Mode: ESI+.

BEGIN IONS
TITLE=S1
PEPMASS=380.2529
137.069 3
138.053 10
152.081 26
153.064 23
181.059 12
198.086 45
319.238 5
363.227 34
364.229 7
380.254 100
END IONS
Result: Losses from the precursor: NH3 to 363.227. Tentatively Citrulline-C12:0, CCCCCCCCCCCC(=O)NC(CCCNC(N)=O)C(=O)O or a related isomer (C18H35N3O4, [M+Na]+). This structure is predicted, not taken from a compound database. Likely class: Carboxylic acids and derivatives. RT = 6.0 min.
Possible structures for C18H35N3O4 [M+Na]+ (probability): Citrulline-C12:0, CCCCCCCCCCCC(=O)NC(CCCNC(N)=O)C(=O)O (in silico): 69%; something else: 31%

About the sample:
Mass spectrometer: maXis
Study design: Crude synthetic mixtures of N-acyl amides, made with fatty acids of different chain lengths and unsaturation, were analysed by LC-MS/MS. The spectra serve as reference standards for reverse metabolomics searches of public datasets. There is no biological comparison.
Method: LC-MS/MS positive mode, maXis Q-ToF
Run type: standard
Material: synthetic N-acyl amide mixture from C12:0 fatty acid
Dataset: Synthetic mixtures of acyl amides
Accession: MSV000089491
